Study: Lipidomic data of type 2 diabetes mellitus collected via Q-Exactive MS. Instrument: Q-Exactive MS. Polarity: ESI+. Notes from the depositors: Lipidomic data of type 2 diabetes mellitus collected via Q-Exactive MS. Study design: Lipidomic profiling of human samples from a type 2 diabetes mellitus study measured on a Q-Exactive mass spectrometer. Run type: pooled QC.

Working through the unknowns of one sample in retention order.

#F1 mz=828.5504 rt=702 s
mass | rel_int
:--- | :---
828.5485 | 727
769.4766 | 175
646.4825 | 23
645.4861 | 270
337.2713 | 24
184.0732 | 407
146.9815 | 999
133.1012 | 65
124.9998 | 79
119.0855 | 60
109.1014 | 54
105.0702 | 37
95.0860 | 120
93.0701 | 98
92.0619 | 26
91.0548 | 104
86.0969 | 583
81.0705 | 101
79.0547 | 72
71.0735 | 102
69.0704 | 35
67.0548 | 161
Ion C46H80NNaO8P+, likely [M+Na]+ of C46H80NO8P; structure open. Class: Glycerophospholipids. Confidence 0.84.
Annotated peaks: 67.0548 = C5H7+; 79.0547 = C6H7+; 81.0705 = C6H9+; 86.0969 = C5H12N+; 91.0548 = C7H7+; 93.0701 = C7H9+; 95.0860 = C7H11+; 109.1014 = C8H13+; 119.0855 = C9H11+; 133.1012 = C10H13+; 146.9815 = C2H5NaO4P+; 828.5485 = C46H80NNaO8P+ (precursor)

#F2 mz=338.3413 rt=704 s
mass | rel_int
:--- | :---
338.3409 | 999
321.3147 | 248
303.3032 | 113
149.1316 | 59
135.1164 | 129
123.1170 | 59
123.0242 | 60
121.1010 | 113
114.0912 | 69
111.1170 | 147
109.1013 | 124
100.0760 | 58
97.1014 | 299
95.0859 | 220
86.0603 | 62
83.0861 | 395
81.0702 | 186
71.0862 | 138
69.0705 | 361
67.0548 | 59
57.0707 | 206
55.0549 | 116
Ion C22H44NO+, likely [M+H]+ of C22H43NO; structure open. Class: Fatty Acyls. Confidence 0.92.
Annotated peaks: 55.0549 = C4H7+; 57.0707 = C4H9+; 67.0548 = C5H7+; 69.0705 = C5H9+; 71.0862 = C5H11+; 81.0702 = C6H9+; 83.0861 = C6H11+; 86.0603 = C4H8NO+; 95.0859 = C7H11+; 97.1014 = C7H13+; 100.0760 = C5H10NO+; 109.1013 = C8H13+; 111.1170 = C8H15+; 114.0912 = C6H12NO+; 121.1010 = C9H13+; 123.1170 = C9H15+; 135.1164 = C10H15+; 338.3409 = C22H44NO+ (precursor)

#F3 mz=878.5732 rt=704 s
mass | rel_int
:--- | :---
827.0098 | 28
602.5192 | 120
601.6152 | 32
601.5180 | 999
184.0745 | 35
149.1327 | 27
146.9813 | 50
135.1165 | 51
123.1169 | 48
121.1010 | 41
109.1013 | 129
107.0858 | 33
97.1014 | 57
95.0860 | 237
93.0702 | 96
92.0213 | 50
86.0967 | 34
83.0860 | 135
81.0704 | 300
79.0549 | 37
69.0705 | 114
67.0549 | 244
Ion formula probably C45H85NO13P+. Confidence 0.77.
Annotated peaks: 67.0549 = C5H7+; 69.0705 = C5H9+; 81.0704 = C6H9+; 83.0860 = C6H11+; 93.0702 = C7H9+; 95.0860 = C7H11+; 97.1014 = C7H13+; 109.1013 = C8H13+; 121.1010 = C9H13+; 123.1169 = C9H15+; 135.1165 = C10H15+

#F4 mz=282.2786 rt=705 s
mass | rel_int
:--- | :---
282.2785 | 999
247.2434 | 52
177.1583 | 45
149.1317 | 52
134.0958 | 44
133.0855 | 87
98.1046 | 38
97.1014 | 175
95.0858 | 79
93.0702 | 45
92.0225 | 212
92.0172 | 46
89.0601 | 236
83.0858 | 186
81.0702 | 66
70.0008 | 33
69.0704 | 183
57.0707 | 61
Ion formula C18H36NO+; adduct and structure open. Confidence 0.99.
Annotated peaks: 57.0707 = C4H9+; 69.0704 = C5H9+; 81.0702 = C6H9+; 83.0858 = C6H11+; 93.0702 = C7H9+; 95.0858 = C7H11+; 97.1014 = C7H13+; 247.2434 = C18H31+ loss of H2O + NH3; 282.2785 = C18H36NO+ (precursor)

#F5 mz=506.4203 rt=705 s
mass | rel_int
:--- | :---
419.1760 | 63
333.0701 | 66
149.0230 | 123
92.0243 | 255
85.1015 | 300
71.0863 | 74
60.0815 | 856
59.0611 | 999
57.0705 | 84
Ion formula probably C31H56NO4+. The call may need more than this one scan. Confidence 0.58.
Annotated peaks: 57.0705 = C4H9+; 71.0863 = C5H11+; 85.1015 = C6H13+; 149.0230 = C8H5O3+

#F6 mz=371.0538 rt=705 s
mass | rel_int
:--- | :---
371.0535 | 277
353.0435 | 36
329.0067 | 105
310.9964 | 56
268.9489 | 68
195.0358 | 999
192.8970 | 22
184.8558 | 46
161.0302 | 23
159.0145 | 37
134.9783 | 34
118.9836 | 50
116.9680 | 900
Likely metal adduct ion. Confidence 0.78.

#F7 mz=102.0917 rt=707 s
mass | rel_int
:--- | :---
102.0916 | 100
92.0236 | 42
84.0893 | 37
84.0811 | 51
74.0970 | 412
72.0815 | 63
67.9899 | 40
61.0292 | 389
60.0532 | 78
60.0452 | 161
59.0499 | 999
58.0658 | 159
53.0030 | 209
Ion formula probably C5H12NO+. May be an in-source fragment. Confidence 0.90.
Annotated peaks: 58.0658 = C3H8N+ loss of C2H4O; 59.0499 = C3H7O+ loss of C2H5N; 60.0452 = C2H6NO+ loss of C3H6; 72.0815 = C4H10N+ loss of CH2O; 74.0970 = C4H12N+ loss of CO; 84.0811 = C5H10N+ loss of H2O; 102.0916 = C5H12NO+ (precursor)

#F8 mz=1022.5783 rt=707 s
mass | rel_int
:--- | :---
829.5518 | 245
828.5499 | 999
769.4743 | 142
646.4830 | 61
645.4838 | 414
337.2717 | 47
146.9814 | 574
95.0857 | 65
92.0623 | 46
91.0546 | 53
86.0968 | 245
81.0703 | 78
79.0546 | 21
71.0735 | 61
Low-mass fragments fit 95.0857 C7H11+, 91.0546 C7H7+, 86.0968 C5H12N+, 81.0703 C6H9+. Commonly read as 86.0968 (leucine or isoleucine immonium), though other structures fit.
